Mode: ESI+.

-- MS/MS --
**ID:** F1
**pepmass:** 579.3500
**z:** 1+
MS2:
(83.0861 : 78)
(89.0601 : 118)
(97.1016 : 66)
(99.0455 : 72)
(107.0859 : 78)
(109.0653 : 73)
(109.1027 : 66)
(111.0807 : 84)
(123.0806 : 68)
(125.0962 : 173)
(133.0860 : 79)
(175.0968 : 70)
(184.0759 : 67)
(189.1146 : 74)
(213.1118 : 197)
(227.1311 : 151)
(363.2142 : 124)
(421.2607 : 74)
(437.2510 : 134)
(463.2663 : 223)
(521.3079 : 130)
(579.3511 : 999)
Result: Fragments with one fitting formula: 133.0860 C6H13O3+, 125.0962 C8H13O+, 123.0806 C8H11O+, 111.0807 C7H11O+, 109.0653 C7H9O+, 107.0859 C8H11+, 97.1016 C7H13+, 89.0601 C4H9O2+, 83.0861 C6H11+. Formula: undetermined. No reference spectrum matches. Eluted at 264 s.

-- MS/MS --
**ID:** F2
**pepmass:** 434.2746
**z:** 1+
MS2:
(81.0713 : 67)
(83.0860 : 87) [C6H11+]
(93.0704 : 78) [C7H9+]
(95.0860 : 87) [C7H11+]
(97.1016 : 211) [C7H13+]
(99.0445 : 70) [C5H7O2+]
(107.0859 : 107) [C8H11+]
(109.1015 : 386) [C8H13+]
(125.0962 : 416) [C8H13O+]
(135.0805 : 56) [C9H11O+]
(139.0501 : 113)
(155.1068 : 61) [C9H15O2+]
(173.1171 : 183) [C9H17O3+]
(189.1120 : 387) [C9H17O4+]
(227.1275 : 999) [C12H19O4+]
(228.1311 : 175)
(229.1432 : 336) [C12H21O4+]
(245.1379 : 376) [C12H21O5+ (C9H19NO3 lost)]
(246.1416 : 60)
(399.2373 : 826) [C21H35O7+ (H2O + NH3 lost)]
(400.2409 : 271)
(417.2702 : 82)
Result: Likely formula C21H36O8 ([M+NH4]+, ion C21H40NO8+). Eluted at 265 s.

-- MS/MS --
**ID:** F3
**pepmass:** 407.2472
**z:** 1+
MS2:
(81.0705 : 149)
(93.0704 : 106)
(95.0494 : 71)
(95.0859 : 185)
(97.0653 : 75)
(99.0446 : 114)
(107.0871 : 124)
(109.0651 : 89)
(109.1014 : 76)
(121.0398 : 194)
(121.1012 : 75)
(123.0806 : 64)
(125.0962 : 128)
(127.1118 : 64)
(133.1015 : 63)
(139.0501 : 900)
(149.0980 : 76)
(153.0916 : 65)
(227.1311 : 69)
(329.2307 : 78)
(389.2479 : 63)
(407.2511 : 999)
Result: Fragments with one fitting formula: 153.0916 C9H13O2+, 139.0501 C6H7N2O2+, 133.1015 C10H13+, 127.1118 C8H15O+, 125.0962 C8H13O+, 123.0806 C8H11O+, 121.1012 C9H13+, 109.1014 C8H13+, 109.0651 C7H9O+, 99.0446 C5H7O2+, 97.0653 C6H9O+, 95.0859 C7H11+, 95.0494 C6H7O+, 93.0704 C7H9+, 81.0705 C6H9+. Formula: undetermined. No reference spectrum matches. Eluted at 265 s.

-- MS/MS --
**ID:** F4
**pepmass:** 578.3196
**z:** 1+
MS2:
(83.0861 : 160) [C6H11+]
(97.1016 : 200) [C7H13+]
(107.0858 : 124) [C8H11+]
(111.0808 : 122) [C7H11O+]
(125.0962 : 415) [C8H13O+]
(153.0909 : 118) [C9H13O2+]
(175.0987 : 126) [C11H13NO+•]
(189.1122 : 344) [C9H17O4+]
(213.1119 : 361) [C11H17O4+]
(227.1275 : 999) [C12H19O4+]
(228.1307 : 131)
(245.1379 : 169) [C12H21O5+]
(363.2147 : 183)
(373.1852 : 283) [C18H29O8+]
(387.2082 : 120)
(397.2218 : 186) [C21H33O7+ (C6H15NO5 lost)]
(401.2175 : 121) [C20H33O8+ (C7H15NO4 lost)]
(415.2331 : 185) [C21H35O8+ (C6H13NO4 lost)]
(437.2511 : 165)
(463.2667 : 253)
(521.3082 : 144)
(525.2659 : 156)
Result: Ion formula probably C27H48NO12+. Eluted at 266 s.

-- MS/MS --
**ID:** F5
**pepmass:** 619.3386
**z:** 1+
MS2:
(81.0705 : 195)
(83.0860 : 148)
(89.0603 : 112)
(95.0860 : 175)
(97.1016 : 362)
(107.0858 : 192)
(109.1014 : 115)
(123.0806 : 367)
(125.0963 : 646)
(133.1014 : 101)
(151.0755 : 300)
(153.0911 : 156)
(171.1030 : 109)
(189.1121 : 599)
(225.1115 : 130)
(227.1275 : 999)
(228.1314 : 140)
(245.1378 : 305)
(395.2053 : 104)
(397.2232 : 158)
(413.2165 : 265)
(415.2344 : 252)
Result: Fragments with one fitting formula: 133.1014 C10H13+, 125.0963 C8H13O+, 123.0806 C8H11O+, 109.1014 C8H13+, 107.0858 C8H11+, 97.1016 C7H13+, 95.0860 C7H11+, 89.0603 C4H9O2+, 83.0860 C6H11+, 81.0705 C6H9+. Formula: undetermined. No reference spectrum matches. Eluted at 267 s.

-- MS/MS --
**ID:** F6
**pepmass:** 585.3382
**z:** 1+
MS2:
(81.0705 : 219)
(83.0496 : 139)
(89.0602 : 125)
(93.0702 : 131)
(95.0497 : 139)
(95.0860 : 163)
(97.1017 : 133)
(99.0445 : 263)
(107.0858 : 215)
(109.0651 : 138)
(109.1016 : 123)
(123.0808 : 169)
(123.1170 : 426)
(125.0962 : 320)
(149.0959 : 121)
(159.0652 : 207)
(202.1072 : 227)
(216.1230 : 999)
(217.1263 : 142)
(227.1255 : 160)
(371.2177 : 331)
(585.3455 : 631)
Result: Fragments with one fitting formula: 125.0962 C8H13O+, 123.1170 C9H15+, 123.0808 C8H11O+, 109.1016 C8H13+, 109.0651 C7H9O+, 107.0858 C8H11+, 99.0445 C5H7O2+, 97.1017 C7H13+, 95.0860 C7H11+, 95.0497 C6H7O+, 93.0702 C7H9+, 89.0602 C4H9O2+, 83.0496 C5H7O+, 81.0705 C6H9+. Formula candidates: C29H49N2O10+ 0.37. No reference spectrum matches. Eluted at 267 s.

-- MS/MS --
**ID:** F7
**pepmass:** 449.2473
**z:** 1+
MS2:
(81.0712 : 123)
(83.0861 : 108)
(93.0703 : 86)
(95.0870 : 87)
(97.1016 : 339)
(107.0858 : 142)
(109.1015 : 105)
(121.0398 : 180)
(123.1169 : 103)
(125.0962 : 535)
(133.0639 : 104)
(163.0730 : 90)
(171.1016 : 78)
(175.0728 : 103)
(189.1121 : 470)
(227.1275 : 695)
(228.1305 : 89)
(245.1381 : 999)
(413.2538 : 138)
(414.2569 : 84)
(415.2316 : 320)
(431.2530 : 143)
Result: Fragments with one fitting formula: 125.0962 C8H13O+, 123.1169 C9H15+, 109.1015 C8H13+, 107.0858 C8H11+, 97.1016 C7H13+, 93.0703 C7H9+, 83.0861 C6H11+. Formula: undetermined. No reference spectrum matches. Eluted at 267 s.

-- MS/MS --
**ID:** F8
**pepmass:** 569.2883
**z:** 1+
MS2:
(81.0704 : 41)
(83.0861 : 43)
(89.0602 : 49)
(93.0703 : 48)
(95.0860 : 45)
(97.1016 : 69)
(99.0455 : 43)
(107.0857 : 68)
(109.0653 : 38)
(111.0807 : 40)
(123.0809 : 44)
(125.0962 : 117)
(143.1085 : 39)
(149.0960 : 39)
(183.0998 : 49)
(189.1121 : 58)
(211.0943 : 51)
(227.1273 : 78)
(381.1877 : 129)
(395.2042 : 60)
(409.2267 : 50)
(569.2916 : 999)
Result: Fragments with one fitting formula: 125.0962 C8H13O+, 123.0809 C8H11O+, 111.0807 C7H11O+, 109.0653 C7H9O+, 107.0857 C8H11+, 97.1016 C7H13+, 95.0860 C7H11+, 93.0703 C7H9+, 89.0602 C4H9O2+, 83.0861 C6H11+, 81.0704 C6H9+. Formula: undetermined. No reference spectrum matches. Eluted at 269 s.

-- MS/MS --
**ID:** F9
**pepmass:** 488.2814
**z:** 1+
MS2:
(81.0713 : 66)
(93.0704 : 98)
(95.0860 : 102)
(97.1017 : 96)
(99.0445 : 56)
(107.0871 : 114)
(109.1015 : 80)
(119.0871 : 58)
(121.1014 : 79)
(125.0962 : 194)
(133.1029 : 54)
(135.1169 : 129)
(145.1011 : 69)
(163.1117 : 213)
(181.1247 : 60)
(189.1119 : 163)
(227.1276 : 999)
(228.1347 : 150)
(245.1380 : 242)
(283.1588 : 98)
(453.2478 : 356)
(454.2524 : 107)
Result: Fragments with one fitting formula: 145.1011 C11H13+, 135.1169 C10H15+, 125.0962 C8H13O+, 121.1014 C9H13+, 109.1015 C8H13+, 99.0445 C5H7O2+, 97.1017 C7H13+, 95.0860 C7H11+, 93.0704 C7H9+. Formula: undetermined. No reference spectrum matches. Eluted at 269 s.

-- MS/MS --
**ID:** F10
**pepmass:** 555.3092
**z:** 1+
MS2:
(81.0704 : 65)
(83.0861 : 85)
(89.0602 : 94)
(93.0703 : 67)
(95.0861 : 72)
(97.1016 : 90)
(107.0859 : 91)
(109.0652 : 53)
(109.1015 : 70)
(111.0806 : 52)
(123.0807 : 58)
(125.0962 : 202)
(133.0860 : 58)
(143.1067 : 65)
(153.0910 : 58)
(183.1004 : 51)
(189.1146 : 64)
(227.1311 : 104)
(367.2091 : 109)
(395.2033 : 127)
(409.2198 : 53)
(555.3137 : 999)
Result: Fragments with one fitting formula: 133.0860 C6H13O3+, 125.0962 C8H13O+, 123.0807 C8H11O+, 111.0806 C7H11O+, 109.1015 C8H13+, 109.0652 C7H9O+, 107.0859 C8H11+, 97.1016 C7H13+, 95.0861 C7H11+, 93.0703 C7H9+, 89.0602 C4H9O2+, 83.0861 C6H11+, 81.0704 C6H9+. Formula: undetermined. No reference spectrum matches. Eluted at 272 s.

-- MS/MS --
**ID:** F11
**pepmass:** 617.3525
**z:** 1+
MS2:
(83.0861 : 209) [C6H11+]
(89.0602 : 240) [C4H9O2+]
(93.0703 : 198) [C7H9+]
(95.0860 : 208) [C7H11+]
(97.1015 : 355) [C7H13+]
(107.0857 : 210) [C8H11+]
(111.0807 : 156) [C7H11O+]
(117.0911 : 322) [C6H13O2+]
(125.0962 : 672) [C8H13O+]
(133.0860 : 186) [C6H13O3+]
(139.0754 : 234) [C8H11O2+]
(153.0907 : 178) [C9H13O2+]
(171.1015 : 168) [C9H15O3+]
(175.0978 : 145)
(189.1120 : 630) [C9H17O4+]
(213.1115 : 184) [C11H17O4+]
(227.1274 : 999) [C12H19O4+]
(245.1378 : 164) [C12H21O5+]
(397.2224 : 151) [C21H33O7+]
(413.2169 : 154) [C21H33O8+]
(415.2336 : 198) [C21H35O8+]
(431.2266 : 169) [C21H35O9+ (C10H18O3 lost)]
Result: Ion formula probably C31H53O12+. Eluted at 273 s.

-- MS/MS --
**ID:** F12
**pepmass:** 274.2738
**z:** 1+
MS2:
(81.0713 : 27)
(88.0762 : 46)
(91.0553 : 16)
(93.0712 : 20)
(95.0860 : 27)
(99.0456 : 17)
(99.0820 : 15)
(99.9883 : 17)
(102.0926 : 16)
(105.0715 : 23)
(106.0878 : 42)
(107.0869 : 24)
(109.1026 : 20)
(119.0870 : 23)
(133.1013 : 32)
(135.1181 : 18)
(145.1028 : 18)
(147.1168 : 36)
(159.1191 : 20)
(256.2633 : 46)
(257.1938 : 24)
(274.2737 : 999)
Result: Composition C16H36NO2+; not identified further. Eluted at 273 s.

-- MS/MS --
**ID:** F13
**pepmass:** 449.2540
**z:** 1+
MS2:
(79.0549 : 197) [C6H7+]
(81.0704 : 324) [C6H9+]
(83.0861 : 206) [C6H11+]
(93.0704 : 282) [C7H9+]
(95.0497 : 206) [C6H7O+]
(95.0861 : 272) [C7H11+]
(97.1016 : 468) [C7H13+]
(99.0445 : 224) [C5H7O2+]
(105.0713 : 219)
(107.0859 : 361) [C8H11+]
(109.0650 : 222) [C7H9O+]
(109.1016 : 283) [C8H13+]
(121.0399 : 893)
(121.1015 : 204) [C9H13+]
(125.0962 : 766) [C8H13O+]
(189.1120 : 549) [C9H17O4+]
(193.1216 : 209) [C12H17O2+]
(227.1275 : 999) [C12H19O4+]
(245.1379 : 637) [C12H21O5+]
(415.2323 : 781)
(431.2533 : 933)
(432.2561 : 313)
Result: Ion formula probably C20H42NaO7S+. The call may need more than this one scan. Eluted at 273 s.
Chance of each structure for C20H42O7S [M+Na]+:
2-[2-(2-tetradecoxyethoxy)ethoxy]ethyl hydrogen sulfate, CCCCCCCCCCCCCCOCCOCCOCCOS(=O)(=O)O (34%)
other (66%)

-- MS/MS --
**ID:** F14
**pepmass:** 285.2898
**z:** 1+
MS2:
(81.0704 : 10)
(86.0969 : 24)
(95.0859 : 20)
(109.1014 : 16)
(183.1741 : 26)
(240.2319 : 999) [C15H30NO+ (C2H7N lost)]
(241.2352 : 198)
(242.2381 : 11)
(285.2897 : 619) [precursor]
Result: Likely N-[3-(Dimethylamino)propyl]dodecanamide, CCCCCCCCCCCC(=O)NCCCN(C)C or a close isomer (C17H36N2O, [M+H]+). Eluted at 274 s.
Chance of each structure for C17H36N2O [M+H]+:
N-[3-(Dimethylamino)propyl]dodecanamide, CCCCCCCCCCCC(=O)NCCCN(C)C (90%)
other (10%)

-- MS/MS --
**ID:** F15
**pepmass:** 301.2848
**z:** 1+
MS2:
(95.0860 : 11)
(183.1741 : 19)
(240.2320 : 999) [C15H30NO+ (C2H7NO lost)]
(241.2353 : 209)
(242.2379 : 13)
(301.2846 : 139) [precursor]
Result: Likely lauramidopropyl dimethylamine oxide, CCCCCCCCCCCC(=O)NCCC[N+](C)(C)[O-] or a close isomer (C17H36N2O2, [M+H]+). Eluted at 275 s.
Chance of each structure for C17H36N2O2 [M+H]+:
lauramidopropyl dimethylamine oxide, CCCCCCCCCCCC(=O)NCCC[N+](C)(C)[O-] (76%)
other (24%)

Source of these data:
Mass spectrometer: Q Exactive
Run details: run type: blank
Data set: MS Group 4 Person 4.1 through 4.4
